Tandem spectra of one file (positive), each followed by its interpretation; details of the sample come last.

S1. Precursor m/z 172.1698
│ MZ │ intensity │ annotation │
│ 60.0443 │ 1 │ C2H6NO+ │
│ 116.1071 │ 13 │ C6H14NO+ from *N(CCCC)C(C)=O │
│ 130.1592 │ 12 │ C8H20N+ (loss of C2H2O) │
│ 172.1700 │ 100 │ C10H22NO+ precursor │
-> [M+H]+ of C10H21NO, probably N,N-Dibutylacetamide, CCCCN(CCCC)C(C)=O. Confidence 0.71. It comes off at 13.1 min.
Structure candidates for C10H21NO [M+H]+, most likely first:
71% N,N-Dibutylacetamide, CCCCN(CCCC)C(C)=O
29% something else

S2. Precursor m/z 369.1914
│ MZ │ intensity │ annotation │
│ 59.0491 │ 30 │ C3H7O+ │
│ 69.0706 │ 3 │  │
│ 79.0551 │ 3 │  │
│ 117.0544 │ 6 │ C5H9O3+ │
│ 121.0659 │ 3 │  │
│ 135.0813 │ 4 │  │
│ 149.0235 │ 58 │ C8H5O3+ │
│ 163.0393 │ 6 │ C9H7O3+ │
│ 163.0764 │ 3 │  │
│ 167.0341 │ 33 │ C8H7O4+ │
│ 185.0446 │ 7 │ C8H9O5+ │
│ 189.0550 │ 21 │ C11H9O3+ │
│ 193.0502 │ 6 │ C10H9O4+ │
│ 207.0657 │ 16 │ C11H11O4+ │
│ 235.0949 │ 6 │  │
│ 253.1072 │ 100 │ C13H17O5+ │
│ 279.1229 │ 3 │  │
│ 293.1387 │ 80 │ C16H21O5+ (loss of C3H8O2) │
│ 323.2016 │ 3 │  │
-> C19H29O7+; most likely C19H28O7 as [M+H]+. No structure assigned. Confidence 0.76. It comes off at 13.2 min.

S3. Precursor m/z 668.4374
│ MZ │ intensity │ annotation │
│ 95.0860 │ 3 │  │
│ 141.0920 │ 3 │  │
│ 156.1023 │ 14 │ C8H14NO2+ │
│ 196.1334 │ 3 │  │
│ 210.1857 │ 8 │ C13H24NO+ │
│ 238.1808 │ 15 │ C14H24NO2+ │
│ 266.2104 │ 5 │  │
│ 284.2232 │ 5 │ C16H30NO3+ │
│ 294.2068 │ 9 │ C17H28NO3+ │
│ 312.2179 │ 16 │ C17H30NO4+ │
│ 426.3377 │ 8 │ C28H44NO2+ │
│ 444.3477 │ 18 │ C28H46NO3+ │
│ 462.3686 │ 6 │  │
│ 482.3640 │ 6 │  │
│ 500.3748 │ 27 │ C31H50NO4+ │
│ 518.2892 │ 4 │  │
│ 518.3221 │ 5 │  │
│ 518.3848 │ 62 │ C31H52NO5+ │
│ 519.4038 │ 3 │  │
│ 536.3315 │ 11 │  │
│ 536.4118 │ 100 │ C35H54NO3+ │
-> Ion formula probably C36H62NO10+. A better scan would help confirm this. Confidence 0.74. It comes off at 13.2 min.

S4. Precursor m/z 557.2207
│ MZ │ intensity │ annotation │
│ 195.0632 │ 43 │ C8H12NaO4+ │
│ 196.0667 │ 3 │  │
│ 213.0738 │ 23 │ C8H14NaO5+ │
│ 281.1002 │ 100 │ C12H18NaO6+ │
│ 282.1036 │ 10 │  │
│ 299.1108 │ 43 │ C12H20NaO7+ │
│ 300.1145 │ 5 │  │
│ 367.1372 │ 49 │ C16H24NaO8+ │
│ 368.1404 │ 7 │  │
│ 385.1476 │ 24 │ C16H26NaO9+ │
│ 386.1507 │ 3 │  │
│ 453.1740 │ 13 │ C20H30NaO10+ │
│ 471.1848 │ 10 │  │
│ 475.3701 │ 3 │  │
│ 557.2199 │ 7 │ C24H38NaO13+ precursor │
-> [M+Na]+ of C24H38O13, probably CC(O)CC(=O)OC(C)CC(=O)OC(C)CC(=O)OC(C)CC(=O)OC(C)CC(=O)OC(C)CC(=O)O. Class: Carboxylic acids and derivatives. Confidence 0.79. It comes off at 13.2 min.
Structure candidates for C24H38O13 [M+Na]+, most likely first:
79% CC(O)CC(=O)OC(C)CC(=O)OC(C)CC(=O)OC(C)CC(=O)OC(C)CC(=O)OC(C)CC(=O)O
21% something else

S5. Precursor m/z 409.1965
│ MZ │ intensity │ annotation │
│ 89.0597 │ 6 │ C4H9O2+ │
│ 146.9821 │ 22 │ C2H5NaO4P+ │
│ 185.1153 │ 100 │ C8H18NaO3+ │
│ 186.1188 │ 5 │  │
│ 191.0084 │ 16 │ C4H9NaO5P+ │
│ 247.0712 │ 20 │ C8H17NaO5P+ │
│ 265.0818 │ 88 │ C8H19NaO6P+ │
│ 266.0852 │ 6 │  │
│ 291.0979 │ 3 │  │
│ 321.1446 │ 10 │ C12H27NaO6P+ (loss of C4H8O2) │
│ 409.1969 │ 31 │ C16H35NaO8P+ precursor │
-> [M+Na]+ of C16H35O8P; best candidate, uncertain: bis[2-(2-butoxyethoxy)ethyl] hydrogen phosphate, CCCCOCCOCCOP(=O)(O)OCCOCCOCCCC. Class: Organic phosphoric acids and derivatives. Confidence 0.69. It comes off at 13.4 min.
Structure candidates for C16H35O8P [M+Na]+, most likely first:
69% bis[2-(2-butoxyethoxy)ethyl] hydrogen phosphate, CCCCOCCOCCOP(=O)(O)OCCOCCOCCCC
31% something else

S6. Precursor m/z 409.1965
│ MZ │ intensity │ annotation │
│ 89.0597 │ 6 │ C4H9O2+ │
│ 146.9820 │ 21 │ C2H5NaO4P+ │
│ 185.1151 │ 100 │ C8H18NaO3+ │
│ 186.1185 │ 6 │  │
│ 191.0083 │ 16 │ C4H9NaO5P+ │
│ 247.0710 │ 19 │ C8H17NaO5P+ │
│ 265.0816 │ 88 │ C8H19NaO6P+ │
│ 266.0849 │ 6 │  │
│ 291.0974 │ 3 │  │
│ 321.1442 │ 10 │ C12H27NaO6P+ (loss of C4H8O2) │
│ 409.1967 │ 30 │ C16H35NaO8P+ precursor │
-> [M+Na]+ of C16H35O8P; best candidate, uncertain: bis[2-(2-butoxyethoxy)ethyl] hydrogen phosphate, CCCCOCCOCCOP(=O)(O)OCCOCCOCCCC. Class: Organic phosphoric acids and derivatives. Confidence 0.69. It comes off at 13.6 min.
Structure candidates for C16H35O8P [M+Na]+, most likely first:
69% bis[2-(2-butoxyethoxy)ethyl] hydrogen phosphate, CCCCOCCOCCOP(=O)(O)OCCOCCOCCCC
31% something else

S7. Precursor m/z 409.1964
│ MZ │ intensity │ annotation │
│ 89.0595 │ 6 │ C4H9O2+ │
│ 146.9819 │ 22 │ C2H5NaO4P+ │
│ 185.1150 │ 100 │ C8H18NaO3+ │
│ 186.1185 │ 3 │  │
│ 191.0081 │ 16 │ C4H9NaO5P+ │
│ 247.0708 │ 20 │ C8H17NaO5P+ │
│ 265.0814 │ 92 │ C8H19NaO6P+ │
│ 291.0967 │ 4 │  │
│ 321.1440 │ 10 │ C12H27NaO6P+ (loss of C4H8O2) │
│ 409.1963 │ 34 │ C16H35NaO8P+ precursor │
-> [M+Na]+ of C16H35O8P; best candidate, uncertain: bis[2-(2-butoxyethoxy)ethyl] hydrogen phosphate, CCCCOCCOCCOP(=O)(O)OCCOCCOCCCC. Class: Organic phosphoric acids and derivatives. Confidence 0.69. It comes off at 13.6 min.
Structure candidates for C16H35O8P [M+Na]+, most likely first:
69% bis[2-(2-butoxyethoxy)ethyl] hydrogen phosphate, CCCCOCCOCCOP(=O)(O)OCCOCCOCCCC
31% something else

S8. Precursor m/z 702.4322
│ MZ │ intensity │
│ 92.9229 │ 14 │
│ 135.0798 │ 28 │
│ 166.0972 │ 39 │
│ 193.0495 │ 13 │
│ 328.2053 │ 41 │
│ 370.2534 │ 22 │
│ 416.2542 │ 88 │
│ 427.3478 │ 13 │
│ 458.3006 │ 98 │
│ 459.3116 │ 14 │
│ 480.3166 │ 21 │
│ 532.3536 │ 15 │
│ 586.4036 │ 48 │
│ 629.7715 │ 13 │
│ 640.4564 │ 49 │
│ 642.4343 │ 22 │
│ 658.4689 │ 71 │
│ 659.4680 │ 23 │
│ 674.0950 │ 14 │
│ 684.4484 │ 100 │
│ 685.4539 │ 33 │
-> Ion formula probably C38H60N3O9+. A better scan would help confirm this. It comes off at 13.7 min.

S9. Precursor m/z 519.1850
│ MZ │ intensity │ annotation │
│ 135.0810 │ 4 │  │
│ 139.0004 │ 5 │  │
│ 149.0234 │ 100 │ C8H5O3+ │
│ 189.0549 │ 20 │ C11H9O3+ │
│ 193.0498 │ 34 │ C10H9O4+ │
│ 207.0655 │ 29 │ C11H11O4+ │
│ 233.0807 │ 4 │ C13H13O4+ │
│ 255.0845 │ 26 │  │
│ 295.1178 │ 17 │ C15H19O6+ │
│ 305.0988 │ 8 │  │
│ 309.1338 │ 6 │ C16H21O6+ │
│ 341.0663 │ 19 │ C18H13O7+ │
│ 385.0994 │ 5 │  │
│ 403.0988 │ 11 │  │
│ 421.1916 │ 4 │  │
│ 500.3874 │ 6 │  │
-> Ion formula probably C26H31O11+. Confidence 0.57. It comes off at 13.8 min.

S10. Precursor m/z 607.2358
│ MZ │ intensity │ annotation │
│ 109.0643 │ 4 │  │
│ 129.0517 │ 4 │  │
│ 138.9999 │ 8 │ C4H4NaO4+ │
│ 145.0999 │ 4 │  │
│ 149.0234 │ 29 │ C8H5O3+ │
│ 157.0834 │ 12 │ C6H14NaO3+ │
│ 189.0558 │ 10 │  │
│ 193.0497 │ 18 │ C10H9O4+ │
│ 227.0530 │ 18 │ C8H12NaO6+ │
│ 233.0814 │ 4 │  │
│ 237.0742 │ 8 │ C10H14NaO5+ │
│ 255.0843 │ 83 │ C10H16NaO6+ │
│ 277.0686 │ 14 │ C12H14NaO6+ │
│ 281.1028 │ 10 │ C14H17O6+ │
│ 295.1188 │ 6 │ C15H19O6+ │
│ 309.1352 │ 9 │  │
│ 341.0698 │ 9 │ C9H18NaO12+ │
│ 353.1564 │ 16 │ C16H26NaO7+ │
│ 359.0808 │ 7 │ C9H20NaO13+ │
│ 375.0707 │ 28 │  │
│ 375.1418 │ 38 │ C18H24NaO7+ │
│ 385.0918 │ 11 │  │
│ 393.1527 │ 100 │ C18H26NaO8+ │
│ 403.1713 │ 9 │  │
│ 429.1173 │ 14 │ C20H22NaO9+ │
│ 473.1566 │ 6 │  │
│ 491.1531 │ 100 │ C22H28NaO11+ │
-> C28H40NaO13+; most likely C28H40O13 as [M+Na]+. No structure assigned. Confidence 0.80. It comes off at 13.8 min.

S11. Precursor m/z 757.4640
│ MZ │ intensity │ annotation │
│ 93.0705 │ 6 │ C7H9+ │
│ 98.0971 │ 9 │ C6H12N+ │
│ 112.1118 │ 17 │ C7H14N+ │
│ 248.2008 │ 26 │ C16H26NO+ │
│ 249.2063 │ 8 │  │
│ 308.2207 │ 19 │  │
│ 387.2723 │ 6 │  │
│ 403.2691 │ 5 │ C21H39O7+ │
│ 405.2840 │ 4 │  │
│ 421.4800 │ 4 │  │
│ 511.3293 │ 6 │  │
│ 513.3499 │ 9 │  │
│ 527.0900 │ 4 │  │
│ 529.3506 │ 7 │  │
│ 643.4379 │ 8 │  │
│ 659.7390 │ 4 │  │
│ 661.4553 │ 16 │ C38H63NO8+• │
│ 662.4609 │ 11 │  │
│ 679.3508 │ 11 │  │
│ 679.4666 │ 52 │ C41H63N2O6+ (loss of CH2O4) │
│ 680.3523 │ 7 │  │
│ 680.4713 │ 31 │  │
│ 697.3597 │ 25 │  │
│ 697.4798 │ 100 │  │
│ 698.3644 │ 12 │  │
│ 698.4834 │ 58 │  │
│ 739.4989 │ 22 │  │
│ 740.4985 │ 17 │  │
-> Ion formula probably C42H65N2O10+. A better scan would help confirm this. Confidence 0.86. It comes off at 13.9 min.

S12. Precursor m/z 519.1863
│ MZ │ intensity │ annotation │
│ 149.0235 │ 100 │ C8H5O3+ │
│ 189.0546 │ 20 │ C11H9O3+ │
│ 193.0498 │ 37 │ C10H9O4+ │
│ 207.0653 │ 25 │ C11H11O4+ │
│ 233.0821 │ 5 │  │
│ 255.0857 │ 14 │ C12H15O6+ │
│ 295.1180 │ 21 │ C15H19O6+ │
│ 309.1364 │ 6 │  │
│ 341.0665 │ 16 │ C18H13O7+ │
│ 385.0996 │ 4 │  │
│ 403.1820 │ 4 │  │
-> Ion formula probably C26H31O11+. Confidence 0.57. It comes off at 13.9 min.

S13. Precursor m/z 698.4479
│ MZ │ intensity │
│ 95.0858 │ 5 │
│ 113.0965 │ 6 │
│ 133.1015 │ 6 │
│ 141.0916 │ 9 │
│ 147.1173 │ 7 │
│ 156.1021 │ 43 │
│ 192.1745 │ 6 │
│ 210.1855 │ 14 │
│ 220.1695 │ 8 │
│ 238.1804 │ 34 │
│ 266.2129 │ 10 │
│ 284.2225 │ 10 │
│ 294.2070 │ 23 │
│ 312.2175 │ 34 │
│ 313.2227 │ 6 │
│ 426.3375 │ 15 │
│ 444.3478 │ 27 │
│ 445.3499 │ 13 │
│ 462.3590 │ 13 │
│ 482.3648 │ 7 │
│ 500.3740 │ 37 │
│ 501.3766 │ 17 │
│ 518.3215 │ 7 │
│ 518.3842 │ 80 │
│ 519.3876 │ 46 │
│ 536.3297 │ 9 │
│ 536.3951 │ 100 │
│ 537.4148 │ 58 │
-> Losses from the precursor: C6H10O5 to 536.3951, C6H12O6 to 518.3842. Fragments with one fitting formula: 156.1021 C8H14NO2+, 147.1173 C11H15+, 141.0916 C8H13O2+, 133.1015 C10H13+, 113.0965 C7H13O+, 95.0858 C7H11+. It comes off at 13.9 min.

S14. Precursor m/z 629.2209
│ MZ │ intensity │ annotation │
│ 54.9096 │ 6 │  │
│ 83.9816 │ 5 │  │
│ 101.0505 │ 5 │  │
│ 104.0253 │ 5 │  │
│ 169.9616 │ 6 │  │
│ 170.8889 │ 5 │  │
│ 267.0838 │ 10 │ C11H16NaO6+ │
│ 277.0685 │ 57 │ C12H14NaO6+ │
│ 307.9207 │ 6 │  │
│ 375.1416 │ 100 │ C18H24NaO7+ │
│ 421.2263 │ 6 │  │
│ 513.1369 │ 28 │ C24H26NaO11+ │
│ 567.0822 │ 6 │  │
-> Ion formula probably C30H38NaO13+. Confidence 0.71. It comes off at 13.9 min.

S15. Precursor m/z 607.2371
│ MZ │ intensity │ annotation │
│ 133.0282 │ 5 │ C8H5O2+ │
│ 149.0234 │ 100 │ C8H5O3+ │
│ 157.0827 │ 5 │ C6H14NaO3+ │
│ 171.0443 │ 7 │ C11H7O2+ │
│ 189.0547 │ 54 │ C11H9O3+ │
│ 193.0496 │ 85 │ C10H9O4+ │
│ 207.0645 │ 7 │ C11H11O4+ │
│ 227.0527 │ 38 │ C8H12NaO6+ │
│ 233.0813 │ 16 │ C13H13O4+ │
│ 255.0853 │ 72 │  │
│ 277.0675 │ 13 │ C12H14NaO6+ │
│ 281.1024 │ 25 │ C14H17O6+ │
│ 295.1178 │ 84 │ C15H19O6+ │
│ 309.1328 │ 16 │ C16H21O6+ │
│ 325.1254 │ 12 │ C14H22NaO7+ │
│ 341.0658 │ 29 │  │
│ 353.1570 │ 11 │ C16H26NaO7+ │
│ 359.0754 │ 12 │  │
│ 375.0691 │ 19 │ C16H16NaO9+ │
│ 375.1408 │ 17 │ C18H24NaO7+ │
│ 385.0922 │ 38 │  │
│ 393.1524 │ 40 │ C18H26NaO8+ │
│ 403.1726 │ 9 │ C20H28NaO7+ │
│ 429.1179 │ 36 │  │
│ 467.2283 │ 7 │ C24H35O9+ │
│ 473.1439 │ 12 │  │
│ 491.1532 │ 54 │ C22H28NaO11+ │
│ 492.1653 │ 6 │  │
-> Ion formula probably C28H40NaO13+. A better scan would help confirm this. Confidence 0.69. It comes off at 13.9 min.

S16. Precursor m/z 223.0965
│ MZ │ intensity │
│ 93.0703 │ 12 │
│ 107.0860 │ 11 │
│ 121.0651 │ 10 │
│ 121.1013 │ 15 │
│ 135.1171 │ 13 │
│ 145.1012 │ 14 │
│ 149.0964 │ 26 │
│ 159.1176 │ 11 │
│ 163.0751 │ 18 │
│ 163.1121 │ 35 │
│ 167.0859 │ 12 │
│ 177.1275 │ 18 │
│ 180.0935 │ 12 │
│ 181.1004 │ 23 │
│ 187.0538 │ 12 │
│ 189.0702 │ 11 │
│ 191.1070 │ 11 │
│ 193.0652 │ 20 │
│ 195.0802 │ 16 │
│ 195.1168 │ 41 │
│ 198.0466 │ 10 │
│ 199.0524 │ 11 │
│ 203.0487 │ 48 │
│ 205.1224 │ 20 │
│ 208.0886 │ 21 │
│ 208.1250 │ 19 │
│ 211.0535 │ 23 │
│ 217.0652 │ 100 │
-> The ion is C12H15O4+. A better scan would help confirm this. It comes off at 14.0 min.

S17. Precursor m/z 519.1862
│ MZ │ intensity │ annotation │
│ 59.0489 │ 4 │  │
│ 149.0235 │ 100 │ C8H5O3+ │
│ 189.0549 │ 18 │ C11H9O3+ │
│ 193.0498 │ 41 │ C10H9O4+ │
│ 207.0654 │ 20 │ C11H11O4+ │
│ 233.0805 │ 4 │  │
│ 255.0869 │ 7 │ C12H15O6+ │
│ 295.1183 │ 12 │ C15H19O6+ │
│ 309.1319 │ 6 │  │
│ 341.0659 │ 24 │ C18H13O7+ │
│ 385.0914 │ 5 │ C20H17O8+ │
-> Ion formula probably C26H31O11+. Confidence 0.57. It comes off at 14.0 min.

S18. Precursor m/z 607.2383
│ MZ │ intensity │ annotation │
│ 59.0491 │ 3 │  │
│ 133.0288 │ 4 │  │
│ 149.0236 │ 100 │ C8H5O3+ │
│ 171.0441 │ 4 │  │
│ 175.0385 │ 4 │  │
│ 189.0550 │ 28 │ C11H9O3+ │
│ 193.0499 │ 82 │ C10H9O4+ │
│ 227.0532 │ 23 │ C8H12NaO6+ │
│ 233.0812 │ 8 │ C13H13O4+ │
│ 255.0867 │ 21 │ C12H15O6+ │
│ 281.1025 │ 40 │ C14H17O6+ │
│ 295.1180 │ 31 │ C15H19O6+ │
│ 309.1335 │ 14 │ C16H21O6+ │
│ 325.1259 │ 13 │ C14H22NaO7+ │
│ 341.0663 │ 39 │  │
│ 359.0768 │ 16 │  │
│ 385.0925 │ 54 │  │
│ 403.1732 │ 7 │ C20H28NaO7+ │
│ 429.1188 │ 48 │  │
│ 473.1449 │ 21 │  │
│ 491.1560 │ 6 │  │
│ 607.2352 │ 5 │ C28H40NaO13+ precursor │
-> Ion formula probably C28H40NaO13+. A better scan would help confirm this. Confidence 0.70. It comes off at 14.1 min.

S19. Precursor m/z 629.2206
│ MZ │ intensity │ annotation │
│ 149.0244 │ 3 │  │
│ 277.0683 │ 22 │ C12H14NaO6+ │
│ 375.1416 │ 27 │ C18H24NaO7+ │
│ 513.0415 │ 6 │  │
│ 513.0778 │ 11 │  │
│ 513.1525 │ 100 │  │
│ 514.1569 │ 14 │  │
│ 541.1861 │ 3 │  │
-> C30H38NaO13+; most likely C30H38O13 as [M+Na]+. No structure assigned. A better scan would help confirm this. Confidence 0.92. It comes off at 14.1 min.

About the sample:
Source given for the study: environmental samples
Mass spectrometer: Q Exactive
Preparation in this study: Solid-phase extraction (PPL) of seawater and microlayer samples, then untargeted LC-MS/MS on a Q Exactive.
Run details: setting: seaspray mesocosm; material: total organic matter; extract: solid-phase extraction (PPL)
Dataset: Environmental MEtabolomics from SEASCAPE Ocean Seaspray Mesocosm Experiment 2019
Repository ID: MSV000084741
